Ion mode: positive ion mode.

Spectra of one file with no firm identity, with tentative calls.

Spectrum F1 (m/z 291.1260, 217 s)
193.159 | 100 "C13H21O+ loss of H2O4S"; 109.102 | 63 "C8H13+"; 135.117 | 33 "C10H15+"; 137.097 | 16 "C9H13O+"; 95.086 | 13 "C7H11+"; 175.149 | 12; 119.086 | 12 "C9H11+"; 83.050 | 11 "C5H7O+"; 123.081 | 9 "C8H11O+"; 81.071 | 9 "C6H9+"; 121.102 | 9 "C9H13+"; 67.055 | 8 "C5H7+"; 291.127 | 8 "precursor"; 109.066 | 8 "C7H9O+"; 151.149 | 8 "C11H19+"; 151.112 | 8 "C10H15O+"; 133.102 | 6 "C10H13+"; 69.071 | 6 "C5H9+"; 107.086 | 5 "C8H11+"; 123.117 | 4 "C9H15+"; 55.055 | 4; 139.112 | 4
Assignment: Ion C13H23O5S+, likely [M+H]+ of C13H22O5S; structure open.
Candidates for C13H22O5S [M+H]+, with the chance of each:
0.15 CC1=CC(=O)CC(C)(C)C1CCC(C)OS(=O)(=O)O (in silico)
0.85 other

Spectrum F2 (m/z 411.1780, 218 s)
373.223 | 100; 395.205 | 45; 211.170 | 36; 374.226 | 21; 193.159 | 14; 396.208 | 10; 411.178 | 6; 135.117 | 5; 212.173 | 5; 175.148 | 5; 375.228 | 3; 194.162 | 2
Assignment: Ion formula C19H32KO7+; adduct and structure open. Another ion of the same compound would help confirm this. Much of the strong signal is not assigned to this ion.

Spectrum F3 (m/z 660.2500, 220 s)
146.081 | 100; 197.117 | 63 "C11H17O3+"; 573.289 | 46; 163.039 | 36 "C9H7O3+"; 568.333 | 29; 660.250 | 23 "precursor"; 492.114 | 20 "C19H24O15+•"; 182.985 | 18; 130.087 | 16; 479.082 | 16; 325.092 | 15 "C15H17O8+"; 295.045 | 15 "C13H11O8+"; 488.083 | 15 "C19H20O15+•"; 141.959 | 14; 574.292 | 13; 553.265 | 12 "C28H41O11+"; 520.233 | 11 "C27H36O10+•"; 181.050 | 11 "C9H9O4+"; 526.323 | 10; 171.149 | 9; 569.337 | 8; 198.121 | 8
Assignment: Ion formula probably C29H42NO16+.

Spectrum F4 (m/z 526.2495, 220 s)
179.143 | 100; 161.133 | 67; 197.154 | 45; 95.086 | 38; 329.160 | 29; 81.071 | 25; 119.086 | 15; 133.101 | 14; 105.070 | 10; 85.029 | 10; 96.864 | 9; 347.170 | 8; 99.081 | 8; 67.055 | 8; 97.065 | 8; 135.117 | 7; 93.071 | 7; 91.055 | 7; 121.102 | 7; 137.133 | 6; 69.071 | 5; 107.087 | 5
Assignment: Formula candidates: C22H40NO13+ 0.85. Top candidate: [M+NH4]+ of C22H36O13. If C22H40NO13+: main product ions: 347.170 C16H27O8+, 329.160 C16H25O7+, 197.154 C12H21O2+, 179.143 C12H19O+, 161.133 C12H17+, 137.133 C10H17+, 135.117 C10H15+, 133.101 C10H13+, 121.102 C9H13+, 119.086 C9H11+, 107.087 C8H11+, 105.070 C8H9+, 99.081 C6H11O+, 97.065 C6H9O+, 95.086 C7H11+, 93.071 C7H9+, 91.055 C7H7+, 85.029 C4H5O2+, 81.071 C6H9+, 69.071 C5H9+, 67.055 C5H7+.

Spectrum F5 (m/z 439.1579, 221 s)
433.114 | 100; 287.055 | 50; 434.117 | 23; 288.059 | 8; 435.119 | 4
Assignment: Ion formula C19H28NaO10+; adduct and structure open. This scan alone may not settle the call. Much of the strong signal is not assigned to this ion.

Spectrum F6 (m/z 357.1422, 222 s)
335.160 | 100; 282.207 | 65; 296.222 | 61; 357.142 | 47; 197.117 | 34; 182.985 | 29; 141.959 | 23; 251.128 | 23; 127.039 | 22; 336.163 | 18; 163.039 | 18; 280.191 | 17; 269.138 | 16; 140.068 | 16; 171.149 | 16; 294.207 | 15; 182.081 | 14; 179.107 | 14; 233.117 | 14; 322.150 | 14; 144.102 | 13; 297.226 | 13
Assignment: Ion formula C17H22N2NaO5+; adduct and structure open. Another ion of the same compound would help confirm this. Much of the strong signal is not assigned to this ion.

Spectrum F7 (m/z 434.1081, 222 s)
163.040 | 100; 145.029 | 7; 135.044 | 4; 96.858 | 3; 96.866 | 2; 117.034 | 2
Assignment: Formula candidates: C20H20NO10+ 0.88. Top candidate: [M+NH4]+ of C20H16O10. If C20H20NO10+: assigned ions: 163.040 C9H7O3+, 145.029 C9H5O2+, 135.044 C8H7O2+.

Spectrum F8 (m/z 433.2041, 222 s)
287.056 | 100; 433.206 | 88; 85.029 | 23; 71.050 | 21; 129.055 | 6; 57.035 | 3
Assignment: Ion formula C18H34NaO10+; adduct and structure open. Another ion of the same compound would help confirm this.

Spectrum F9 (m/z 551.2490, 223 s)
163.040 | 100 "C9H7O3+"; 325.092 | 12 "C15H17O8+"; 145.029 | 7 "C9H5O2+"; 181.050 | 6 "C9H9O4+"; 96.864 | 3; 96.859 | 2; 162.145 | 2; 336.766 | 2; 481.206 | 2
Assignment: Ion formula probably C28H39O11+.
Candidates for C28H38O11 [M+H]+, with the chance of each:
0.30 CC(C=CC1(O)C(C)CC(=O)CC1(C)C)OC1OC(COC(=O)C=Cc2ccc(O)c(O)c2)C(O)C(O)C1O
0.70 other

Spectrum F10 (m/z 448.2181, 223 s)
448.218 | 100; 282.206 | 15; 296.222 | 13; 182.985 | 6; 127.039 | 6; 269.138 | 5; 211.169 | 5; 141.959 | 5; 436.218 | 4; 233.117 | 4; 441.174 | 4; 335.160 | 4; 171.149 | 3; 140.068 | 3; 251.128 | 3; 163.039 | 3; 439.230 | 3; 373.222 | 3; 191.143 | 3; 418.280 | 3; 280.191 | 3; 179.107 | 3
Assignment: Ion formula C20H34NO10+; adduct and structure open. Another ion of the same compound would help confirm this.

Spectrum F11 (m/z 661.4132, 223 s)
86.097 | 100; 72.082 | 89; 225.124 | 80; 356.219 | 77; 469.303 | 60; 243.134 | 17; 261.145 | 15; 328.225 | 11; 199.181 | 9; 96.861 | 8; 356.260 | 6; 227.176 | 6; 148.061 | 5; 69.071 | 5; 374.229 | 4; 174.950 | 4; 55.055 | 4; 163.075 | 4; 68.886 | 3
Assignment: Fragments with one fitting formula: 86.097 C5H12N+, 72.082 C4H10N+, 69.071 C5H9+. Commonly read as 86.097 (leucine or isoleucine immonium), though other structures fit.

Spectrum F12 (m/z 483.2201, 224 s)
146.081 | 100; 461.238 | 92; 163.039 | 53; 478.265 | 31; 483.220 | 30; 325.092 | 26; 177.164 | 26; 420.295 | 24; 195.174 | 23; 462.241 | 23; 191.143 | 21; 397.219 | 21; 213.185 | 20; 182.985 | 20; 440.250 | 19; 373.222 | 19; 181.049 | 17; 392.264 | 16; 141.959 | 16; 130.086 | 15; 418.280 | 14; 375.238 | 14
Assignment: Ion formula C22H36NaO10+; adduct and structure open. Another ion of the same compound would help confirm this. Much of the strong signal is not assigned to this ion.

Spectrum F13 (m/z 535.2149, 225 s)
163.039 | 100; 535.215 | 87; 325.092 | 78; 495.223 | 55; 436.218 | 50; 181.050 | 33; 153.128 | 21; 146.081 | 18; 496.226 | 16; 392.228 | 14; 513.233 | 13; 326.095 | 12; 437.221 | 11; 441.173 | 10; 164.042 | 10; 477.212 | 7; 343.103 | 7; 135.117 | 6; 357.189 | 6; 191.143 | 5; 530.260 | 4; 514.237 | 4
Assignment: Fragments with one fitting formula: 146.081 C6H12NO3+, 135.117 C10H15+.

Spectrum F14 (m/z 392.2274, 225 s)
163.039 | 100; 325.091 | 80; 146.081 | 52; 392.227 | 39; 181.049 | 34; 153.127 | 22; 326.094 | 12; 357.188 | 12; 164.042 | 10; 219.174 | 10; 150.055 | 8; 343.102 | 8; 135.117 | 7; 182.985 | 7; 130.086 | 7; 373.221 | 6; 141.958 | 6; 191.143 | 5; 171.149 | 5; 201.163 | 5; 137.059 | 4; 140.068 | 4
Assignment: Ion formula C18H34NO8+; adduct and structure open. This scan alone may not settle the call.

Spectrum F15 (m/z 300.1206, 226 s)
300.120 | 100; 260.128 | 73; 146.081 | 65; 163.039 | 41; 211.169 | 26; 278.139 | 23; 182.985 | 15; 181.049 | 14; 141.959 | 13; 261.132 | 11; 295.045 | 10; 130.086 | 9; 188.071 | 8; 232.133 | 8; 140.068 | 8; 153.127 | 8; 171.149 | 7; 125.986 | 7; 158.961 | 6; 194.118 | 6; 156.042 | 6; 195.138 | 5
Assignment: Fragments with one fitting formula: 146.081 C6H12NO3+.

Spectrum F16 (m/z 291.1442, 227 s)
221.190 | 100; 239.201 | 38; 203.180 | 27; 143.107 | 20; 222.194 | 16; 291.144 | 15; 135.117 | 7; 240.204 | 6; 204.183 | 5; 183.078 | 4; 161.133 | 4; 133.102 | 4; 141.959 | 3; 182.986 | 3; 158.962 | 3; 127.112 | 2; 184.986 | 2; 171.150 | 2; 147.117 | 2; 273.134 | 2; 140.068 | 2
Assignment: Ion formula C13H23O7+; adduct and structure open. Another ion of the same compound would help confirm this. Much of the strong signal is not assigned to this ion.

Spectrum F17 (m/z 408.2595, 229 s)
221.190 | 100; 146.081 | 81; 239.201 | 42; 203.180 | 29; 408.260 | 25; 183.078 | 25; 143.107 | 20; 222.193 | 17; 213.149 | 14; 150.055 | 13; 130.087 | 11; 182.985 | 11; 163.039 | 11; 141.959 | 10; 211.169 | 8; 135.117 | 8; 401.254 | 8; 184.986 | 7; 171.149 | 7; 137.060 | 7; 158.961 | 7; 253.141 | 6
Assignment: Formula candidates: C19H38NO8+ 0.74. If C19H38NO8+: assigned ions: 239.201 C15H27O2+, 221.190 C15H25O+, 213.149 C12H21O3+, 211.169 C13H23O2+, 203.180 C15H23+, 163.039 C9H7O3+, 150.055 C8H8NO2+, 143.107 C8H15O2+, 137.060 C8H9O2+, 135.117 C10H15+.

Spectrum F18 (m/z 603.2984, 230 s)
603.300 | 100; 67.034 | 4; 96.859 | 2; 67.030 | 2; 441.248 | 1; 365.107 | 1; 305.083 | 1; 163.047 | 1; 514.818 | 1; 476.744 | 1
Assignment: Ion formula C27H48NaO13+; adduct and structure open. Another ion of the same compound would help confirm this.

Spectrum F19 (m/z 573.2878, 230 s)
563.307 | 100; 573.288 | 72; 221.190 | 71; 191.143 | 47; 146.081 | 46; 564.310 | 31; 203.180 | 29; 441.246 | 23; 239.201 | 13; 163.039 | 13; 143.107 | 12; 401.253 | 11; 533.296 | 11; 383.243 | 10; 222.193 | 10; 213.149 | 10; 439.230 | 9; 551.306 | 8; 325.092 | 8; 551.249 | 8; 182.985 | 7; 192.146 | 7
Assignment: Ion formula C26H46NaO12+; adduct and structure open. This scan alone may not settle the call.

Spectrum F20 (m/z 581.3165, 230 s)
221.191 | 100 "C15H25O+"; 203.180 | 99 "C15H23+"; 85.029 | 83 "C4H5O2+"; 135.117 | 72 "C10H15+"; 119.086 | 64 "C9H11+"; 81.071 | 48 "C6H9+"; 143.107 | 43 "C8H15O2+"; 145.050 | 41 "C6H9O4+"; 109.102 | 41 "C8H13+"; 107.086 | 41 "C8H11+"; 95.086 | 36 "C7H11+"; 127.112 | 31 "C8H15O+"; 105.071 | 31 "C8H9+"; 133.102 | 30 "C10H13+"; 147.117 | 30 "C11H15+"; 127.039 | 25 "C6H7O3+"; 123.118 | 25 "C9H15+"; 97.029 | 24 "C5H5O2+"; 161.133 | 21 "C12H17+"; 93.071 | 18 "C7H9+"; 121.101 | 16 "C9H13+"; 163.060 | 14 "C6H11O5+"
Assignment: Ion C27H49O13+, likely [M+H]+ of C27H48O13; structure open.

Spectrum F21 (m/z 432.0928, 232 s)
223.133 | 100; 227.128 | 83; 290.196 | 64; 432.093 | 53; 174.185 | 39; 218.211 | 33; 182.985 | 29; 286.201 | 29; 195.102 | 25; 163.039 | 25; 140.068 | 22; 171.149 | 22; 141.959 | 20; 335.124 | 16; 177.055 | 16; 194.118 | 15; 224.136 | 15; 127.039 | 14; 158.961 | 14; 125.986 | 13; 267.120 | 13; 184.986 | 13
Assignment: Fragments with one fitting formula: 174.185 C10H24NO+.

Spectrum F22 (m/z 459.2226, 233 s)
135.117 | 100 "C10H15+"; 193.159 | 88 "C13H21O+"; 211.170 | 74 "C13H23O2+"; 109.102 | 73 "C8H13+"; 175.149 | 54 "C13H19+"; 119.086 | 42 "C9H11+"; 133.102 | 20 "C10H13+"; 95.086 | 18 "C7H11+"; 137.097 | 12 "C9H13O+"; 121.102 | 11 "C9H13+"; 107.086 | 11 "C8H11+"; 123.081 | 9 "C8H11O+"; 151.148 | 8 "C11H19+"; 81.071 | 7 "C6H9+"; 69.071 | 7 "C5H9+"; 85.030 | 7 "C4H5O2+"; 123.118 | 6 "C9H15+"; 109.066 | 6 "C7H9O+"; 151.112 | 6 "C10H15O+"; 83.050 | 5 "C5H7O+"; 67.055 | 5 "C5H7+"; 96.862 | 4
Assignment: Tentatively CC1=CC(=O)CC(C)(C)C1CCC(C)OC1OC(COC(=O)CC(=O)O)C(O)C(O)C1O or a related isomer (C22H34O10, [M+H]+). Likely class: Fatty Acyls.
Candidates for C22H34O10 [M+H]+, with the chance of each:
0.69 CC1=CC(=O)CC(C)(C)C1CCC(C)OC1OC(COC(=O)CC(=O)O)C(O)C(O)C1O
0.31 other
